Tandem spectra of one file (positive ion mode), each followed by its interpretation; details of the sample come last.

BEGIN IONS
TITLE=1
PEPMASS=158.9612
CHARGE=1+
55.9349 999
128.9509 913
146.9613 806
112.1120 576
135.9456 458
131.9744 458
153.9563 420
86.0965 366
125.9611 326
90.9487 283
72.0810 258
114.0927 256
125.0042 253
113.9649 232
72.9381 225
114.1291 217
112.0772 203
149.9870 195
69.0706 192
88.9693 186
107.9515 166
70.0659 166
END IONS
Probably not a sample metabolite as such: iron adduct ion, FeC3H5NO3+. Eluted at 255 s.

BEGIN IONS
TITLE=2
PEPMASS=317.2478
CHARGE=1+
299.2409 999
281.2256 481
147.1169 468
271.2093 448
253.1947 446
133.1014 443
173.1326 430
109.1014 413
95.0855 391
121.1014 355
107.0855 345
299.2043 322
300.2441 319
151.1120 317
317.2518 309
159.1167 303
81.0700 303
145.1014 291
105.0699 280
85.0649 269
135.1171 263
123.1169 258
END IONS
Losses from the precursor: 2 H2O to 281.2256. Composition C21H33O2+; not identified further. Eluted at 257 s.

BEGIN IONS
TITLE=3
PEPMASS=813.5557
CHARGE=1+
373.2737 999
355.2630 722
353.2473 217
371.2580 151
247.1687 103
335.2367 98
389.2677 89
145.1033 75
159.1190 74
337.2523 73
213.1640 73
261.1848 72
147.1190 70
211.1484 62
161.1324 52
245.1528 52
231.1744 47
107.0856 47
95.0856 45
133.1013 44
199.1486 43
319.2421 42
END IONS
Tentative composition C48H77O10+. This scan alone may not settle the call. Eluted at 258 s.

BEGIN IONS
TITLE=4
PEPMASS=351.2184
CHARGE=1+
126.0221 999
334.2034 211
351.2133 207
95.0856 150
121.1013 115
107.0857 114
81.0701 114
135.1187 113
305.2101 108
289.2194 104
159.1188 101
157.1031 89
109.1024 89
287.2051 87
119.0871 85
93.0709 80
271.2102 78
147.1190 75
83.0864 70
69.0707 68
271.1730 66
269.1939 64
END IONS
Composition C20H31O5+; not identified further. This scan alone may not settle the call. Much of the strong signal is not assigned to this ion. Eluted at 252 s.

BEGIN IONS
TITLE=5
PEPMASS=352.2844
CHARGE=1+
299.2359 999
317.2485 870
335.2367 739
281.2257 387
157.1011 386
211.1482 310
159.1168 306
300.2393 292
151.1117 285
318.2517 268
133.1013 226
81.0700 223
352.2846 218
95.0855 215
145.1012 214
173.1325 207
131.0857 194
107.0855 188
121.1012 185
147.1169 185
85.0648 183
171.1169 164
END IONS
Losses from the precursor: H2O + NH3 to 317.2485. C21H38NO3+; most likely C21H34O3 as [M+NH4]+. No structure assigned. Eluted at 256 s.
Chance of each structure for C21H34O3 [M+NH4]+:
  CC(=O)C1CCC2C3CC(O)C4CC(O)CCC4(C)C3CCC12C 34%
  5alpha-pregnan-3alpha,11beta-diol-20-one, CC(=O)C1CCC2C3CCC4CC(O)CCC4(C)C3C(O)CC12C 24%
  CC(=O)C1(O)CCC2C3CCC4CC(O)CCC4(C)C3CCC21C 7%
  3alpha,12alpha-Dihydroxy-5beta-pregnan-20-one, CC(=O)C1CCC2C3CCC4CC(O)CCC4(C)C3CC(O)C12C 6%
  CCC1C(=O)CC2C3CCC4CC(O)C(O)CC4(C)C3CCC12C 3%
  other 26%

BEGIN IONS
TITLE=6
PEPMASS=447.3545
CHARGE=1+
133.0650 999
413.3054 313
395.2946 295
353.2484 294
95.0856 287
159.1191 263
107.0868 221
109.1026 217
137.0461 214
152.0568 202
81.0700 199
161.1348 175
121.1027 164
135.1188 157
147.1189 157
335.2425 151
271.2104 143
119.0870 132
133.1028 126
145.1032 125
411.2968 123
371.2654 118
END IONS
By mass alone: 95.0856 C7H11+, 81.0700 C6H9+. Eluted at 257 s.

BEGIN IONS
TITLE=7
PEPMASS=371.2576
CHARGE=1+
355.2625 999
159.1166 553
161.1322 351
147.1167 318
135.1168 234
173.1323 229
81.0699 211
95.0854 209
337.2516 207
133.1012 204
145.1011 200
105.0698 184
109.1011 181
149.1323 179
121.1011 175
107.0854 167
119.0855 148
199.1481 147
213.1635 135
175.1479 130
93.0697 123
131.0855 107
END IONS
Composition C24H35O3+; not identified further. Eluted at 249 s.
Chance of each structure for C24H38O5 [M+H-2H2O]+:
  CC(CCC(=O)O)C1CCC2C3C(O)C(=O)C4CC(O)CCC4(C)C3CCC12C 10%
  other 90%

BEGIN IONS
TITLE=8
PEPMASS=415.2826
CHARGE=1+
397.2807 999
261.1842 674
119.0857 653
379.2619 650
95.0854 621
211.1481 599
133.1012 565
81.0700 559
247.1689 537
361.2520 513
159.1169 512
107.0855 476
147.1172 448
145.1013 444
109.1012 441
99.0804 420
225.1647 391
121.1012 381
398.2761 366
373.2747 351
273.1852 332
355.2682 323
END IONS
Losses from the precursor: 2 H2O to 379.2619, 3 H2O to 361.2520. By mass alone: 159.1169 C12H15+, 133.1012 C10H13+, 119.0857 C9H11+, 95.0854 C7H11+, 81.0700 C6H9+. Eluted at 256 s.

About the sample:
Organism: Mus musculus
Instrument: Q-Exactive
Preparation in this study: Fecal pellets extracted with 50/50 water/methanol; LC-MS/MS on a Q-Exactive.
Sample: genotype: LDLR knockout; setting: In chamber; extract: 50/50 water/methanol; material: feces; dose: 8 weeks; medium: high-fat diet; cage: 2; treatment: intermittent hypoxia (IHH); latitude and longitude as deposited: 32.84 N, 117.26 W; time: collection 11
Study: Mouse Fecal Metabolites
Accession: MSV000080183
